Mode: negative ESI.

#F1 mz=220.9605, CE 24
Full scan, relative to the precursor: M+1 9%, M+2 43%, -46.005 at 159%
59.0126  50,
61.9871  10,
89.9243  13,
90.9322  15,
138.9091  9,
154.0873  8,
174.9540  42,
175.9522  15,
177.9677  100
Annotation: Likely inorganic or metal-containing ion. Elutes at 5.9 min.

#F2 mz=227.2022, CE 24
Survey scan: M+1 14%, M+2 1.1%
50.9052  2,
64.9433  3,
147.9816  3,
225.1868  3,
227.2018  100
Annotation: Ion formula C14H27O2-; adduct and structure open. Elutes at 6.0 min.

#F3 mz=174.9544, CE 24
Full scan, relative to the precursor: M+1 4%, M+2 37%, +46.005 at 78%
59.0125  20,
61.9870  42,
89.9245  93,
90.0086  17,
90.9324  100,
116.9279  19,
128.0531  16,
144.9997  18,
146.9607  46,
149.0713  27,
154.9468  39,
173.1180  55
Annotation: Likely inorganic or metal-containing ion. Elutes at 6.0 min.

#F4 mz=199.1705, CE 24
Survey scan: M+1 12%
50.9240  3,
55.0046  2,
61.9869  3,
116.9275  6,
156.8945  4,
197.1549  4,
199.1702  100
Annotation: Ion formula probably C12H23O2-. Elutes at 6.0 min.

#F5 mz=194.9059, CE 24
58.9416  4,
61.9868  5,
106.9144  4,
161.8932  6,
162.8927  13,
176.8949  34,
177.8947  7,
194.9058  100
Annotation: Likely inorganic or metal-containing ion. Elutes at 6.0 min.

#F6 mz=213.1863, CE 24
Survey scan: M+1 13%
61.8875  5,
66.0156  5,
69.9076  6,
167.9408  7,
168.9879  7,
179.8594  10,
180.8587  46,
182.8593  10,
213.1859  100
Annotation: Likely inorganic or metal-containing ion. Elutes at 6.0 min.

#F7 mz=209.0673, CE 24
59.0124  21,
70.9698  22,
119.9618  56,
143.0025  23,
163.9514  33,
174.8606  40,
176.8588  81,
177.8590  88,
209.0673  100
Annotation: Likely inorganic or metal-containing ion. This scan alone may not settle the call. The spectrum may be mixed. Elutes at 6.0 min.

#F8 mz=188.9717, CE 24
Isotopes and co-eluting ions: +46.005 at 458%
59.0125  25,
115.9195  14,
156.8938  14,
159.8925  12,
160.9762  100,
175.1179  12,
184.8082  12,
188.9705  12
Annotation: Likely inorganic or metal-containing ion. Elutes at 6.0 min.

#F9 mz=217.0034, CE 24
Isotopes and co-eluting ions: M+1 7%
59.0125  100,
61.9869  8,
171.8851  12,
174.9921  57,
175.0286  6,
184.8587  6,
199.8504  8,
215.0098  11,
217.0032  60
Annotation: Mass differences fit C2H2O to 174.9921. Ranked ion formulas (unconfirmed): C4H11O6P2- (50% of fragment height). The first would be C4H12O6P2 as [M-H]-. Assuming C4H11O6P2-: peaks explained: 174.9921 C2H9O5P2-, 59.0125 C2H3O2-. Elutes at 6.0 min.

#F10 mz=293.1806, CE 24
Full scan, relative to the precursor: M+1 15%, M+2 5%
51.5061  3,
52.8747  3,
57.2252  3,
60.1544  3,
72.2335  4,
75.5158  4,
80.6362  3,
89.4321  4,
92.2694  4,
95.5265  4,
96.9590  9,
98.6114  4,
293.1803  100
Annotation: Ion formula probably C14H29O4S-. This scan alone may not settle the call. Elutes at 6.1 min.

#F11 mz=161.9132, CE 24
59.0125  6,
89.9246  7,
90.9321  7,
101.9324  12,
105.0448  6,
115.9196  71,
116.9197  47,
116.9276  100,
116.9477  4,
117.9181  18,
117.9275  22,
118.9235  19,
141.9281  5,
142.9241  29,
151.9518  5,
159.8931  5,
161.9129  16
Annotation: Likely inorganic or metal-containing ion. The spectrum may be mixed. Elutes at 6.1 min.

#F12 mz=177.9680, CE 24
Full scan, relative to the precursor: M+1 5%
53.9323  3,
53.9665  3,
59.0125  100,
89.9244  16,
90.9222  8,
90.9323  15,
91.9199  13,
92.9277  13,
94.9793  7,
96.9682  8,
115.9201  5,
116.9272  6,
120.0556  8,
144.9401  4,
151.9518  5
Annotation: Likely inorganic or metal-containing ion. Elutes at 6.1 min.

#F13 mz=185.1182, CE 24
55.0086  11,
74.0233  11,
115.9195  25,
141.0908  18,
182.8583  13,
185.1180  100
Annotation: Ion formula probably C10H17O3-. The spectrum may be mixed. Elutes at 6.1 min.

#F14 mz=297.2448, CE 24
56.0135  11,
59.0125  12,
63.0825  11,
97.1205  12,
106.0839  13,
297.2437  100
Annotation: Ion formula probably C18H33O3-. This scan alone may not settle the call. The spectrum may be mixed. Elutes at 6.1 min.

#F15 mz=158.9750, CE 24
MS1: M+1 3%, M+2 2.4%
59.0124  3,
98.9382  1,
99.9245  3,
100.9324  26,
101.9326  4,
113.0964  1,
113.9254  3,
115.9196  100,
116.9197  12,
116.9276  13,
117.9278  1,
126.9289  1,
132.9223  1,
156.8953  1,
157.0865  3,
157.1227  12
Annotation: Likely inorganic or metal-containing ion. Elutes at 6.1 min.

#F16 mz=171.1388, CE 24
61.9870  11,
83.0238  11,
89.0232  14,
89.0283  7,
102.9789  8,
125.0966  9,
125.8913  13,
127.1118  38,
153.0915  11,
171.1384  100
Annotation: Ion formula probably C10H19O2-. This scan alone may not settle the call. The spectrum may be mixed. Elutes at 6.1 min.

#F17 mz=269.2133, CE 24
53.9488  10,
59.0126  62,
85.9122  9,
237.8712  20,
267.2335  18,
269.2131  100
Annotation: Ion formula probably C16H29O3-. This scan alone may not settle the call. The spectrum may be mixed. Elutes at 6.2 min.
Peak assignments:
  269.2131 = precursor
  59.0126 = C2H3O2-

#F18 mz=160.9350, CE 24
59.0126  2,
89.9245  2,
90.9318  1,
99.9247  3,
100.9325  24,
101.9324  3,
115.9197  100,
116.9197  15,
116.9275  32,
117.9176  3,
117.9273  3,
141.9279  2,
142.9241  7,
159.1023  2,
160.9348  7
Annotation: Likely inorganic or metal-containing ion. The spectrum may be mixed. Elutes at 6.2 min.

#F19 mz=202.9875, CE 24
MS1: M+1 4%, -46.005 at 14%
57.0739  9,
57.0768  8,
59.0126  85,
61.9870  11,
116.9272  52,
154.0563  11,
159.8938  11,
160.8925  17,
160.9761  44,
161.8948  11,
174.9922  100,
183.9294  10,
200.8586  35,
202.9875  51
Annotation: Mass differences fit CO to 174.9922, C2H2O to 160.9761. Elutes at 6.2 min.

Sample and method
Species: Homo sapiens
MS platform: Thermo Q Exactive Orbitrap
Study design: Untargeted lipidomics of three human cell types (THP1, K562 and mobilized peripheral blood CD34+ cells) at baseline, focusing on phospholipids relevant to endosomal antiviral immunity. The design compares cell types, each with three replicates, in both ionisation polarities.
Sample metadata: material: cultured cells; strain: K562; genotype: IFITM3 overexpression; chromatography: Reversed phase; ACQUITY UPLC HSS T3 (150 x 2.1mm,1.8um); group: K562 Oe-IFITM3
Study: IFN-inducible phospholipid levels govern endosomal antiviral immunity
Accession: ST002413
